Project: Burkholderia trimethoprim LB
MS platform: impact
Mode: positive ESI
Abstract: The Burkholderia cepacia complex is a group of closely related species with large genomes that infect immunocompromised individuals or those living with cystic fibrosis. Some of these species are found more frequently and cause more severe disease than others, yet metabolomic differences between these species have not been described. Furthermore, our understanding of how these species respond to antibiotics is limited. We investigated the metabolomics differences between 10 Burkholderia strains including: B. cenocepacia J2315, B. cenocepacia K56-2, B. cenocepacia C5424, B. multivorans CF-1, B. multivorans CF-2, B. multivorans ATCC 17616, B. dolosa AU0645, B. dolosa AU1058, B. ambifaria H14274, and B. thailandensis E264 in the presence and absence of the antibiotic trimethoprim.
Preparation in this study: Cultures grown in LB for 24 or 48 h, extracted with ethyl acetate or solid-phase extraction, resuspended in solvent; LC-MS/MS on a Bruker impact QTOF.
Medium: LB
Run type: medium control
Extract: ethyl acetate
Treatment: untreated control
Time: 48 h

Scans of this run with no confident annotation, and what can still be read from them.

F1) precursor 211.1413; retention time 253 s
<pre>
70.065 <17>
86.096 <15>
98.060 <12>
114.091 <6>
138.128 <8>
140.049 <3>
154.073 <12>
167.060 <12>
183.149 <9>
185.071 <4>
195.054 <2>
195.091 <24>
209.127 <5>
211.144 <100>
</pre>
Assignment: Ion formula C11H19N2O2+; adduct and structure open. Likely class: Carboxylic acids and derivatives.
Annotated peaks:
70.065 = C4H8N+
86.096 = C5H12N+
98.060 = C5H8NO+
114.091 = C6H12NO+ (C5H7NO lost)
138.128 = C9H16N+ (C2H3NO2 lost)
154.073 = C7H10N2O2+•
183.149 = C10H19N2O+ (CO lost)
211.144 = C11H19N2O2+ precursor

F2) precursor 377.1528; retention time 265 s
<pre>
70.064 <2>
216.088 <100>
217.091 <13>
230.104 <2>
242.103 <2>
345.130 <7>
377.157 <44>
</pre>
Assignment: Likely formula C16H20N6O5 ([M+H]+, ion C16H21N6O5+).
Annotated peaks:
216.088 = C10H10N5O+
345.130 = C15H17N6O4+ (CH4O lost)
377.157 = C16H21N6O5+ precursor
Structure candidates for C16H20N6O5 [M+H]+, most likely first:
48% COC(=O)NC(CCc1c(C)nc2n(C)c3nc[nH]c3c(=O)n12)C(=O)OC
52% something else

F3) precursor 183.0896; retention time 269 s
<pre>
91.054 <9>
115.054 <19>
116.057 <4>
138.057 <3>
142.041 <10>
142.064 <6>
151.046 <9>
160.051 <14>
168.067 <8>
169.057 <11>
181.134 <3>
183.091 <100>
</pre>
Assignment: Ion formula C12H11N2+; adduct and structure open.

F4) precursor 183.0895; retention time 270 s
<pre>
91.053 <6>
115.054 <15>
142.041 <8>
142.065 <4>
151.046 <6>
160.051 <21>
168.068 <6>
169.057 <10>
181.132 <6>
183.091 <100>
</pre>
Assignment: [M+H]+ of C12H10N2: Harman, Cc1nccc2c1[nH]c1ccccc12.

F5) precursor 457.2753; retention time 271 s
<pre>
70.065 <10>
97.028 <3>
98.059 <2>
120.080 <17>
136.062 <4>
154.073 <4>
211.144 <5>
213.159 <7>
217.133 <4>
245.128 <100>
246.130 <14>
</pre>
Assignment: Fragments with one fitting formula: 120.080 C8H10N+, 70.065 C4H8N+. No formula scored well. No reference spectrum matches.

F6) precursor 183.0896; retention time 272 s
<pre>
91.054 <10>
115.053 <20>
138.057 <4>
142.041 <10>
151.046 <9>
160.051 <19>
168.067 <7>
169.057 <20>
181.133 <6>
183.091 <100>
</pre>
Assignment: Tentative composition C12H11N2+. A better scan would help confirm this.

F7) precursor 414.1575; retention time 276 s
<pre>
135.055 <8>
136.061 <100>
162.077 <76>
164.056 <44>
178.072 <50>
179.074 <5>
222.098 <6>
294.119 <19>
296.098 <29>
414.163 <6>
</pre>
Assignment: No formula scored well. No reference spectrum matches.

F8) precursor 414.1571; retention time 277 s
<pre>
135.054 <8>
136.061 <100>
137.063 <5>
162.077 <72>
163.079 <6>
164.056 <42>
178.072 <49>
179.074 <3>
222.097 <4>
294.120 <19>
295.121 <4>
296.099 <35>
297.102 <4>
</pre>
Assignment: No formula scored well. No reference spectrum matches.

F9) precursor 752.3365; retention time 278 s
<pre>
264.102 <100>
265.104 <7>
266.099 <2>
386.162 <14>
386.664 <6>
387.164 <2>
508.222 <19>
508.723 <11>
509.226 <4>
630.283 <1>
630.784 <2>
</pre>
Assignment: Likely formula C35H51N7O8S ([M+Na]+, ion C35H51N7NaO8S+). This ion alone may not settle the call.

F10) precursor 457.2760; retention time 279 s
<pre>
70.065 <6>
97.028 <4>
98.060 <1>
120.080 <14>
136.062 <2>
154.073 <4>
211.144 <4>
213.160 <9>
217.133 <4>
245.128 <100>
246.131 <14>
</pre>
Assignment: Fragments with one fitting formula: 120.080 C8H10N+, 70.065 C4H8N+. No formula scored well. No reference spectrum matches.

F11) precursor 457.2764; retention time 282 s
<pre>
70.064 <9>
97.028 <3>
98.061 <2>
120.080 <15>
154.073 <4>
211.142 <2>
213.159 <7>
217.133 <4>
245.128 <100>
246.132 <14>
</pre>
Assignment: Tentative composition C25H37N4O4+. This ion alone may not settle the call.
Annotated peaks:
70.064 = C4H8N+
120.080 = C8H10N+
213.159 = C11H21N2O2+
217.133 = C13H17N2O+
245.128 = C14H17N2O2+

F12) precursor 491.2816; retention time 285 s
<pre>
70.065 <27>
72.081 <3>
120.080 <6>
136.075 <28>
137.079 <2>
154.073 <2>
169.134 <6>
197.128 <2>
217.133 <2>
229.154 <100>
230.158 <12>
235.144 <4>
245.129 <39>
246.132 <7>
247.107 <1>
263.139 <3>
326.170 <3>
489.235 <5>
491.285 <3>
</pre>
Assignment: [M+H]+ of C25H38N4O6; a weak lead is tyrosyl-l-valyl-l-prolyl-l-leucine, CC(C)CC(NC(=O)C1CCCN1C(=O)C(NC(=O)C(N)Cc1ccc(O)cc1)C(C)C)C(=O)O or something close to it.
Annotated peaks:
70.065 = C4H8N+
120.080 = C8H10N+
136.075 = C8H10NO+
169.134 = C9H17N2O+
229.154 = C11H21N2O3+
235.144 = C13H19N2O2+
245.129 = C14H17N2O2+
491.285 = C25H39N4O6+ precursor
Structure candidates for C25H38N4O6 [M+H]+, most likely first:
43% tyrosyl-l-valyl-l-prolyl-l-leucine, CC(C)CC(NC(=O)C1CCCN1C(=O)C(NC(=O)C(N)Cc1ccc(O)cc1)C(C)C)C(=O)O
4% CCC(C)C(NC(=O)C1CCCN1C(=O)C(NC(=O)C(N)Cc1ccc(O)cc1)C(C)C)C(=O)O (in silico)
53% something else

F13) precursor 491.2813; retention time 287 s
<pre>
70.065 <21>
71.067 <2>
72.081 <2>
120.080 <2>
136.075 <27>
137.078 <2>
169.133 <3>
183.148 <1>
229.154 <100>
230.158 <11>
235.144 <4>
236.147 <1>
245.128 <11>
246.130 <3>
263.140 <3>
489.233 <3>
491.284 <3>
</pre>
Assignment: [M+H]+ of C25H38N4O6; a weak lead is tyrosyl-l-valyl-l-prolyl-l-leucine, CC(C)CC(NC(=O)C1CCCN1C(=O)C(NC(=O)C(N)Cc1ccc(O)cc1)C(C)C)C(=O)O or something close to it.
Annotated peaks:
70.065 = C4H8N+
136.075 = C8H10NO+
229.154 = C11H21N2O3+
235.144 = C13H19N2O2+
245.128 = C14H17N2O2+
491.284 = C25H39N4O6+ precursor
Structure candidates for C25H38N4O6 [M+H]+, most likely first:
44% tyrosyl-l-valyl-l-prolyl-l-leucine, CC(C)CC(NC(=O)C1CCCN1C(=O)C(NC(=O)C(N)Cc1ccc(O)cc1)C(C)C)C(=O)O
4% CCC(C)C(NC(=O)C1CCCN1C(=O)C(NC(=O)C(N)Cc1ccc(O)cc1)C(C)C)C(=O)O (in silico)
52% something else

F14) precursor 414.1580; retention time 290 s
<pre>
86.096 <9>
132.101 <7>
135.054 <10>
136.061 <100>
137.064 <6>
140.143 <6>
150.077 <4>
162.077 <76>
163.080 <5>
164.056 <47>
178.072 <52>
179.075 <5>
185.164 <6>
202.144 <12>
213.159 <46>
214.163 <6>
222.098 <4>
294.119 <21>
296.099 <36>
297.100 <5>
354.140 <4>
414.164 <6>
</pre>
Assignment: Fragments with one fitting formula: 140.143 C9H18N+, 86.096 C5H12N+. No formula scored well. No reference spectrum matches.

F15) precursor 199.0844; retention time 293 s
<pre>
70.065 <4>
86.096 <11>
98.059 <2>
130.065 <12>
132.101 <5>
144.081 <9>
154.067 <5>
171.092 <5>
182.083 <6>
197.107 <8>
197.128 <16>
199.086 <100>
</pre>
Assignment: Tentative composition C12H11N2O+.

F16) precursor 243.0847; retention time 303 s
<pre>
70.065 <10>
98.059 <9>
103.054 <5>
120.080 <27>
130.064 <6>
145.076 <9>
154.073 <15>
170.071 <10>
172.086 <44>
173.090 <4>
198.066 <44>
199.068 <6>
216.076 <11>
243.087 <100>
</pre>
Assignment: Likely lumichrome, Cc1cc2nc3[nH]c(=O)[nH]c(=O)c3nc2cc1C (C12H10N4O2, [M+H]+).
Annotated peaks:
103.054 = C8H7+
130.064 = C9H8N+
145.076 = C9H9N2+ (C3H2N2O2 lost)
170.071 = C10H8N3+ (C2H3NO2 lost)
172.086 = C10H10N3+ (C2HNO2 lost)
198.066 = C11H8N3O+ (CH3NO lost)
216.076 = C11H10N3O2+ (HCN lost)
243.087 = C12H11N4O2+ precursor
Structure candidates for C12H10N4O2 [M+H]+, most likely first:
88% lumichrome, Cc1cc2nc3[nH]c(=O)[nH]c(=O)c3nc2cc1C
12% something else

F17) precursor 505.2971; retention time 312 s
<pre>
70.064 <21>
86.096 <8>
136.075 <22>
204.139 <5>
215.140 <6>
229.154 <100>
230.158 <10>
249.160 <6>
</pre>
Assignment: [M+H]+ of C26H40N4O6; a weak lead is CCC(C)C(NC(=O)C1CCCN1C(=O)C(NC(=O)C(N)Cc1ccc(O)cc1)C(C)CC)C(=O)O or something close to it.
Annotated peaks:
70.064 = C4H8N+
86.096 = C5H12N+
136.075 = C8H10NO+
204.139 = C13H18NO+
215.140 = C10H19N2O3+
229.154 = C11H21N2O3+
249.160 = C14H21N2O2+

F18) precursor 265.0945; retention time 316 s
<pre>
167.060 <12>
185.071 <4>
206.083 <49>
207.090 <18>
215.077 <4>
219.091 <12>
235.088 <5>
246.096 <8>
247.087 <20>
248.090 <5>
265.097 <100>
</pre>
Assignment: Likely Perlolyrine, OCc1ccc(-c2nccc3c2[nH]c2ccccc23)o1 (C16H12N2O2, [M+H]+).
Annotated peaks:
167.060 = C11H7N2+ from *c1nccc2c1[nH]c1ccccc12
185.071 = C11H9N2O+ (C5H4O lost)
206.083 = C14H10N2+•
219.091 = C15H11N2+ (CH2O2 lost)
247.087 = C16H11N2O+ (H2O lost)
265.097 = C16H13N2O2+ precursor
Structure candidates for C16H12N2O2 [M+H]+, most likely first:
73% Perlolyrine, OCc1ccc(-c2nccc3c2[nH]c2ccccc23)o1
27% something else

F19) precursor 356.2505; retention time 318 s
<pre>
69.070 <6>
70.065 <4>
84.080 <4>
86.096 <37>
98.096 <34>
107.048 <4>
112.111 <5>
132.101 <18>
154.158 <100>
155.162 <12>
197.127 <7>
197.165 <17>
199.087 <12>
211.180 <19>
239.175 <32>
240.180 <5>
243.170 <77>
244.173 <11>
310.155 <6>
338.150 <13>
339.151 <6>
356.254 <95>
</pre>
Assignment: Likely formula C18H33N3O4 ([M+H]+, ion C18H34N3O4+). Likely class: Carboxylic acids and derivatives.
Annotated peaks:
69.070 = C5H9+
70.065 = C4H8N+
86.096 = C5H12N+
98.096 = C6H12N+
132.101 = C6H14NO2+
154.158 = C10H20N+
197.165 = C11H21N2O+
211.180 = C12H23N2O+
239.175 = C13H23N2O2+
243.170 = C12H23N2O3+
356.254 = C18H34N3O4+ precursor

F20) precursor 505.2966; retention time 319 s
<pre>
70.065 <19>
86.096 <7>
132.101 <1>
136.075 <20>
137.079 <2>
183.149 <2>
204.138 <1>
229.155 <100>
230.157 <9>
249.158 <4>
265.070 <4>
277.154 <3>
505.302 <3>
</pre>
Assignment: [M+H]+ of C26H40N4O6; a weak lead is CCC(C)C(NC(=O)C1CCCN1C(=O)C(NC(=O)C(N)Cc1ccc(O)cc1)C(C)CC)C(=O)O or something close to it.
Annotated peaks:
70.065 = C4H8N+
86.096 = C5H12N+
136.075 = C8H10NO+
229.155 = C11H21N2O3+
249.158 = C14H21N2O2+
265.070 = C13H13O6+
505.302 = C26H41N4O6+ precursor

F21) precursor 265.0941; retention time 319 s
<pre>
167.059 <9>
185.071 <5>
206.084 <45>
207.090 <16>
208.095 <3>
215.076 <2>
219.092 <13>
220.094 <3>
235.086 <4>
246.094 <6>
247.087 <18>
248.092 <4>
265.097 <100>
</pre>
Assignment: Likely Perlolyrine, OCc1ccc(-c2nccc3c2[nH]c2ccccc23)o1 (C16H12N2O2, [M+H]+).
Annotated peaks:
185.071 = C11H9N2O+ (C5H4O lost)
206.084 = C14H10N2+•
219.092 = C15H11N2+ (CH2O2 lost)
235.086 = C15H11N2O+ (CH2O lost)
247.087 = C16H11N2O+ (H2O lost)
265.097 = C16H13N2O2+ precursor
Structure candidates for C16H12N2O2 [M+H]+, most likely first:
74% Perlolyrine, OCc1ccc(-c2nccc3c2[nH]c2ccccc23)o1
26% something else

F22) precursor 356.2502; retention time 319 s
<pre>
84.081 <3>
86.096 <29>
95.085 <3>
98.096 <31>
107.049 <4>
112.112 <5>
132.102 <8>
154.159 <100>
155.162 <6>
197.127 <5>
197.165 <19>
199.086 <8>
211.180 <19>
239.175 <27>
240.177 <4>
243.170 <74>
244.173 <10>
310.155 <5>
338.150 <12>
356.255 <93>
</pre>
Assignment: Likely formula C18H33N3O4 ([M+H]+, ion C18H34N3O4+).
Annotated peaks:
86.096 = C5H12N+
98.096 = C6H12N+
112.112 = C7H14N+
132.102 = C6H14NO2+
154.159 = C10H20N+
197.127 = C10H17N2O2+
197.165 = C11H21N2O+
211.180 = C12H23N2O+
239.175 = C13H23N2O2+
243.170 = C12H23N2O3+
356.255 = C18H34N3O4+ precursor
